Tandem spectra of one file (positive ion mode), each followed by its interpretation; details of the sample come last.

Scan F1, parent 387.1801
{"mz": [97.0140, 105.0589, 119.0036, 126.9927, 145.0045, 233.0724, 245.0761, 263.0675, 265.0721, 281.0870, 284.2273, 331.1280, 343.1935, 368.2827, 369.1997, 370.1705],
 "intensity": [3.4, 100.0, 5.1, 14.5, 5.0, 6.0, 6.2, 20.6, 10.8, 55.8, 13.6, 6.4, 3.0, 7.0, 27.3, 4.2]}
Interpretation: Ion formula probably C22H27O6+. This scan alone may not settle the call. Much of the strong signal is not assigned to this ion. Retention time: 572 s.

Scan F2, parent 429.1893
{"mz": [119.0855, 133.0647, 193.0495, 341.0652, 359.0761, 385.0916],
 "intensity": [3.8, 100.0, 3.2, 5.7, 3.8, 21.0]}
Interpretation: C24H29O7+; most likely C24H28O7 as [M+H]+. No structure assigned. (p = 0.71). Retention time: 573 s.
Peak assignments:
  133.0647 C9H9O+

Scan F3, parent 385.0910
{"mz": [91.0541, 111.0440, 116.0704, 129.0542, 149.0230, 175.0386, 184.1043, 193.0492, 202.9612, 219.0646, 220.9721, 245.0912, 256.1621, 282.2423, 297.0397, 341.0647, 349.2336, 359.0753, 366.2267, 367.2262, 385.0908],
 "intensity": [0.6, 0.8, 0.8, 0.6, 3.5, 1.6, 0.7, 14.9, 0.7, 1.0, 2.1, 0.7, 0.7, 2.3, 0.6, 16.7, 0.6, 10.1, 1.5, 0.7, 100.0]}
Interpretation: Ion formula probably C20H17O8+. (p = 0.87). Retention time: 576 s.
Peak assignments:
  111.0440 C6H7O2+
  149.0230 C8H5O3+
  175.0386 C10H7O3+
  193.0492 C10H9O4+
  219.0646 C12H11O4+
  341.0647 C18H13O7+ (C2H4O lost)
  359.0753 C18H15O8+ (C2H2 lost)
  385.0908 C20H17O8+ precursor

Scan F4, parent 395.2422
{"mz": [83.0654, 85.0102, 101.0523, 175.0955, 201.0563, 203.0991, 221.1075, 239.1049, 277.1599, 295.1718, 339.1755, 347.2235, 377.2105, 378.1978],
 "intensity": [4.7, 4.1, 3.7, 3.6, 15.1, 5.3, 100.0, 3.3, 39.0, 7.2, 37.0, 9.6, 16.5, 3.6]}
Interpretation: Ion formula probably C22H35O6+. This ion alone may not settle the call. Much of the strong signal is not assigned to this ion. Retention time: 579 s.

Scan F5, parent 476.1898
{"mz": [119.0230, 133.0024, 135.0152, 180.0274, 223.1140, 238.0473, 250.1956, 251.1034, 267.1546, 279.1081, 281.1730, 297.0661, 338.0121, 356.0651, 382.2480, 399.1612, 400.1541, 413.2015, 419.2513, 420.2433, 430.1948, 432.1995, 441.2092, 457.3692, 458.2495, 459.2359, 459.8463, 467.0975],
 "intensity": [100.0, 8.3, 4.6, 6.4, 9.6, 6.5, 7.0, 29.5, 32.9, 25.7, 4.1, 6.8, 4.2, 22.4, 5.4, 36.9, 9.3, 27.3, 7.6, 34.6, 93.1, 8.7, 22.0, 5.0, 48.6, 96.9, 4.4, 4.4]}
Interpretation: Ion formula probably C24H30NO9+. This ion alone may not settle the call. Much of the strong signal is not assigned to this ion. Retention time: 583 s.

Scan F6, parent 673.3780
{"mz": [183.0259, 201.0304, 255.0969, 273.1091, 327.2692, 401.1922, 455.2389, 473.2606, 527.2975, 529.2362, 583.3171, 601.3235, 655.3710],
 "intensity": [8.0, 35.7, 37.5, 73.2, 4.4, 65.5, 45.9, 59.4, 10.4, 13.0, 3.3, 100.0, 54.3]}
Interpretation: Ion formula probably C34H57O13+. This scan alone may not settle the call. Much of the strong signal is not assigned to this ion. Retention time: 588 s.

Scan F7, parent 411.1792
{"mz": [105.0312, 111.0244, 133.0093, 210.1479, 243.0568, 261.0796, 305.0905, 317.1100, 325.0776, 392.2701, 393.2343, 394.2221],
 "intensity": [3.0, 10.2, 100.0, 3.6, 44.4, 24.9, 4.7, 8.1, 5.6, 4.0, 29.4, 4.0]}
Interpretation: Ion formula probably C24H27O6+. This scan alone may not settle the call. Much of the strong signal is not assigned to this ion. Retention time: 591 s.

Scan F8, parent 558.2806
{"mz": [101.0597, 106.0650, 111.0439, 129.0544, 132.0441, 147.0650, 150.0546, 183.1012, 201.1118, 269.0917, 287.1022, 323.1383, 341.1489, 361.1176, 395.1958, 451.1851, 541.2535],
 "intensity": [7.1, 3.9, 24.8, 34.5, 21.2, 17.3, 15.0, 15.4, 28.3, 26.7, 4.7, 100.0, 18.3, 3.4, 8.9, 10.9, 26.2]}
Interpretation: C29H40N3O8+; most likely C29H36N2O8 as [M+NH4]+. No structure assigned. (p = 0.80). Retention time: 593 s.
Peak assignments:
  101.0597 C5H9O2+
  111.0439 C6H7O2+
  129.0544 C6H9O3+
  132.0441 C8H6NO+
  147.0650 C6H11O4+
  150.0546 C8H8NO2+
  183.1012 C10H15O3+
  201.1118 C10H17O4+
  269.0917 C15H13N2O3+
  287.1022 C15H15N2O4+
  323.1383 C19H19N2O3+
  341.1489 C19H21N2O4+
  395.1958 C23H27N2O4+
  541.2535 C29H37N2O8+ (NH3 lost)

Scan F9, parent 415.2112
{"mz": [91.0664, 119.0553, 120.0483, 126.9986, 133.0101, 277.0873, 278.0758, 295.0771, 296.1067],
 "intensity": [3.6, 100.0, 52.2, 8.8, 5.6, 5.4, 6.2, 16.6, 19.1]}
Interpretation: Ion formula probably C24H31O6+. This scan alone may not settle the call. Retention time: 594 s.

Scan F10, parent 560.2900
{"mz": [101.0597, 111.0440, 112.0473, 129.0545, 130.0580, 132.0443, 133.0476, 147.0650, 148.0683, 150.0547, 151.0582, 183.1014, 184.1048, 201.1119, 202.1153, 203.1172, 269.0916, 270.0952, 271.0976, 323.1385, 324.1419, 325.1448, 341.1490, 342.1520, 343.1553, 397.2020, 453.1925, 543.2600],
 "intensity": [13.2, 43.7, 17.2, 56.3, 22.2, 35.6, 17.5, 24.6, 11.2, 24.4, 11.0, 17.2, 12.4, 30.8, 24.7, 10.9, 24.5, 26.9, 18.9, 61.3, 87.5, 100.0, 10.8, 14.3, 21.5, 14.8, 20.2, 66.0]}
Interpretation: Small ions: 147.0650 C6H11O4+, 129.0545 C6H9O3+, 111.0440 C6H7O2+, 101.0597 C5H9O2+. No confident formula. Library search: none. Retention time: 596 s.

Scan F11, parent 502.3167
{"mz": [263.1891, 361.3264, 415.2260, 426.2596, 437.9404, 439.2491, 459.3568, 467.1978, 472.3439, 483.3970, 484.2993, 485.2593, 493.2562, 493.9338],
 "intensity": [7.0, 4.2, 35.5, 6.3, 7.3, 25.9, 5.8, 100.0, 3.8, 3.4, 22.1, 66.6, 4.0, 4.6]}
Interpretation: Composition C29H44NO6+; not identified further. This scan alone may not settle the call. Much of the strong signal is not assigned to this ion. Retention time: 599 s.

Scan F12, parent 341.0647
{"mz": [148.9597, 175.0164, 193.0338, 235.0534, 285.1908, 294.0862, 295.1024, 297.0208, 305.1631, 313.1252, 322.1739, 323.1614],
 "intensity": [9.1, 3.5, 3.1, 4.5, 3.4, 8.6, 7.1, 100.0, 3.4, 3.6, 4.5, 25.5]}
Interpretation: Composition C18H13O7+; not identified further. This scan alone may not settle the call. Much of the strong signal is not assigned to this ion. Retention time: 609 s.

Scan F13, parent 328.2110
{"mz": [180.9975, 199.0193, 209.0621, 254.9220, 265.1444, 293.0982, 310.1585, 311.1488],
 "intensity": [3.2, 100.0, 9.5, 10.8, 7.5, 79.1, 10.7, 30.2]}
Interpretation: Composition C17H30NO5+; not identified further. This scan alone may not settle the call. Much of the strong signal is not assigned to this ion. Retention time: 609 s.

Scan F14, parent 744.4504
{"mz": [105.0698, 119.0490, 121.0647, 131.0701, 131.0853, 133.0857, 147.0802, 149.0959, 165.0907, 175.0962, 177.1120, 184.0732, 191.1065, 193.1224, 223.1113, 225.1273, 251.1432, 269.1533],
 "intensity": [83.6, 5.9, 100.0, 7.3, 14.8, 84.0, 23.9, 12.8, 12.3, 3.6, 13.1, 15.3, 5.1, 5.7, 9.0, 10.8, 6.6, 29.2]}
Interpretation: C38H66NO13+; most likely C38H62O13 as [M+NH4]+. No structure assigned. (p = 0.86). Retention time: 610 s.
Peak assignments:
  105.0698 C8H9+
  119.0490 C8H7O+
  121.0647 C8H9O+
  131.0701 C6H11O3+
  131.0853 C10H11+
  133.0857 C6H13O3+
  147.0802 C10H11O+
  149.0959 C10H13O+
  165.0907 C10H13O2+
  177.1120 C8H17O4+
  184.0732 C9H12O4+•
  191.1065 C12H15O2+
  193.1224 C12H17O2+
  223.1113 C16H15O+
  225.1273 C16H17O+
  251.1432 C18H19O+
  269.1533 C18H21O2+

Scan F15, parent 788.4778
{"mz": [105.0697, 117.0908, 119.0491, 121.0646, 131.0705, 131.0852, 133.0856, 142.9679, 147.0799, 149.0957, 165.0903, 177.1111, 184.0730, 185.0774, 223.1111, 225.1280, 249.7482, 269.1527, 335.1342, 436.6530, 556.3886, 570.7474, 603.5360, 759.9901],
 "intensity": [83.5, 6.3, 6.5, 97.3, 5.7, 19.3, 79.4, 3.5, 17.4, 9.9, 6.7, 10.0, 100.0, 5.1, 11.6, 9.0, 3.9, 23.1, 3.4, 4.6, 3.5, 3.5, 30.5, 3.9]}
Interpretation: Small ions: 149.0957 C10H13O+, 133.0856 C6H13O3+, 131.0852 C10H11+, 131.0705 C6H11O3+, 121.0646 C8H9O+, 117.0908 C6H13O2+, 105.0697 C8H9+. Commonly read as 133.0856 (polyethylene glycol unit), though other structures fit. No confident formula. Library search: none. Retention time: 611 s.

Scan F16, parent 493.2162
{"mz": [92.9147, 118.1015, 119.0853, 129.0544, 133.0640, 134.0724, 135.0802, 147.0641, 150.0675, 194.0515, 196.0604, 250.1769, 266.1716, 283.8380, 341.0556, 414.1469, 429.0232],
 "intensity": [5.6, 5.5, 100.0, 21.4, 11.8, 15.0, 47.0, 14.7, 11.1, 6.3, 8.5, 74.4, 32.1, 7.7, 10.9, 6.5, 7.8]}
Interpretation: Small ions: 135.0802 C9H11O+, 129.0544 C6H9O3+, 119.0853 C9H11+. No confident formula. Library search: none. Retention time: 613 s.

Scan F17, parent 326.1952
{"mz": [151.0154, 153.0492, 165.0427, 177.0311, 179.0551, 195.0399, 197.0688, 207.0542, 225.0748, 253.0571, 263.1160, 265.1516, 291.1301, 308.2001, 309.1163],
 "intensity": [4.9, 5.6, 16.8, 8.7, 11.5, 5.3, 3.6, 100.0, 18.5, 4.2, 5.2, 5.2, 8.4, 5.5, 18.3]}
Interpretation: Composition C17H28NO5+; not identified further. This scan alone may not settle the call. Much of the strong signal is not assigned to this ion. Retention time: 615 s.

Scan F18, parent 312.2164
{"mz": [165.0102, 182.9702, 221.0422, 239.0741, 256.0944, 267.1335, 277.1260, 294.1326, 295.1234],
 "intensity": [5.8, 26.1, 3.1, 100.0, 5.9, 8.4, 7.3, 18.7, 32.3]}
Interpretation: Composition C17H30NO4+; not identified further. This scan alone may not settle the call. Much of the strong signal is not assigned to this ion. Retention time: 627 s.

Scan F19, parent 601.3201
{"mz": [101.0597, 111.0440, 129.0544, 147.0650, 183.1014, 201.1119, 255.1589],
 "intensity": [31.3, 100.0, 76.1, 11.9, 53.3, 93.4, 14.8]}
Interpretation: [M+H]+ of C30H48O12; probably (AA-BD)3 cyclic, O=C1CCCCC(=O)OCCCCOC(=O)CCCCC(=O)OCCCCOC(=O)CCCCC(=O)OCCCCO1 or a near isomer. Likely class: Carboxylic acids and derivatives. (p = 0.77). Retention time: 633 s.
Structure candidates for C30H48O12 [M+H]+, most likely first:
  (AA-BD)3 cyclic, O=C1CCCCC(=O)OCCCCOC(=O)CCCCC(=O)OCCCCOC(=O)CCCCC(=O)OCCCCO1: 40%
  something else: 60%
Peak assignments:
  101.0597 C5H9O2+
  111.0440 C6H7O2+
  129.0544 C6H9O3+
  147.0650 C6H11O4+
  183.1014 C10H15O3+
  201.1119 C10H17O4+
  255.1589 C14H23O4+

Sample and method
Source: Homo sapiens
Instrument: LTQ Orbitrap Velos
Preparation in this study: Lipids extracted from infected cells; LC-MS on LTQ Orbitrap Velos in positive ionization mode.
Strain: 2B4
Method: lipidomics, positive ionization, LTQ Orbitrap Velos
Time: 0 h post-infection
Dose: MOI 5
Treatment: mock infection
Material: cells
Dataset: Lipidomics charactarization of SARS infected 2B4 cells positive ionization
